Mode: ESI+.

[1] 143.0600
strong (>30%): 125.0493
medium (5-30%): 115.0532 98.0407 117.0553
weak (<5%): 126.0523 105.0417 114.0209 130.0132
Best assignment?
Losses from the precursor: H2O to 125.0493. Small ions: 115.0532 C9H7+. Formula: undetermined. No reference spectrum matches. It comes off at 0.8 min.

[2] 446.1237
strong (>30%): 206.1161 [C12H16NO2+] 366.1669 [C20H25NNaO4+ (SO3 lost)]
medium (5-30%): 207.1176 220.1342 215.0913 [C10H15O5+] 367.1672 159.0411 [C8H8NaO2+]
weak (<5%): 214.0875 [C10H16NO2S+] 228.1049 400.1452 147.0371 149.0344 199.0559 191.0887 111.0175 197.0187 216.0946 200.0692 300.1431 215.0540 173.0512 335.0967
Identity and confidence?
Best ion formula, uncertain: C20H25NNaO7S+. It comes off at 3.0 min.

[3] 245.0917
strong (>30%): 144.0430 [C9H6NO+]
medium (5-30%): 145.0465 215.0224 116.0491 [C8H6N+] 178.9984 104.0474 219.0818
Identity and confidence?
Likely formula C13H12N2O3 ([M+H]+, ion C13H13N2O3+). It comes off at 3.0 min.

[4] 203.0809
strong (>30%): 144.0445 [C9H6NO+ (C2H5NO lost)]
medium (5-30%): 116.0491 [C8H6N+ (C3H5NO2 lost)] 164.0393 145.0483 101.0285
weak (<5%): 89.0376 [C7H5+]
Annotation?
Likely formula C11H10N2O2 ([M+H]+, ion C11H11N2O2+). It comes off at 3.1 min.

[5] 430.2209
strong (>30%): 116.0689 [C5H10NO2+] 189.0896 [C12H13O2+] 151.0737 [C9H11O2+] 430.2211 [C24H32NO6+ (precursor)]
medium (5-30%): 165.0896 [C10H13O2+] 327.1570 [C20H23O4+] 174.0661 [C11H10O2+•] 296.1392 [C19H20O3+•] 190.0920 370.2002 [C22H28NO4+ (C2H4O2 lost)] 158.0712 206.1161 [C12H16NO2+] 191.1035 265.1271 152.0770 264.1205 [C14H18NO4+] 329.1743 [C20H25O4+] 150.0657
weak (<5%): 328.1608 117.0718 312.1343 248.1254
Annotation?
[M]+ of C24H32NO6; best candidate, uncertain: COc1ccc(CC2c3cc(OC)c(OC)cc3CC[N+]2(C)CCC(=O)[O-])cc1OC. Class: Isoquinolines and derivatives. It comes off at 3.3 min.
Structure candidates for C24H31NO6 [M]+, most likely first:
COc1ccc(CC2c3cc(OC)c(OC)cc3CC[N+]2(C)CCC(=O)[O-])cc1OC 0.51
something else 0.49

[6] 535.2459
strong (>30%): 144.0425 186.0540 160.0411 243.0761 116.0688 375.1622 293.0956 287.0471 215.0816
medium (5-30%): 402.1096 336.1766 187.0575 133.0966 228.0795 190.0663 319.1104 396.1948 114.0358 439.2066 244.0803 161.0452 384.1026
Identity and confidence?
Small ions: 116.0688 C5H10NO2+. Tentative formulas, best first: C27H39N2O7S+ 0.09. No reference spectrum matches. It comes off at 3.4 min.

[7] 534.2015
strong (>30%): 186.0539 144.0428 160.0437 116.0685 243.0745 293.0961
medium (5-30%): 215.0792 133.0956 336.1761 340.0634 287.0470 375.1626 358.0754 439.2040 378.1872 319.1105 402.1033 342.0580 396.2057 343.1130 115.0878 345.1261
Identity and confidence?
Small ions: 133.0956 C5H13N2O2+. Formula: undetermined. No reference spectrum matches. It comes off at 3.4 min.

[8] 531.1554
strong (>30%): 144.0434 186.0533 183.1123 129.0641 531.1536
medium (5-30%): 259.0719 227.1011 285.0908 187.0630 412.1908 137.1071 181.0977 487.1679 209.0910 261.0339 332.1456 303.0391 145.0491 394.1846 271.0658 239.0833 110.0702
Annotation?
Small ions: 137.1071 C8H13N2+, 110.0702 C5H8N3+. Formula: undetermined. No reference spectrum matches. It comes off at 3.4 min.

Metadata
Organism: Homo sapiens
MS platform: maXis
Study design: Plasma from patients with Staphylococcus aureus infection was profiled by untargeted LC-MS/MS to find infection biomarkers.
Sample metadata: material: plasma
Title: S aureus infection biomarkers
Tags: GNPS, Metabolomics, plasma, human
MassIVE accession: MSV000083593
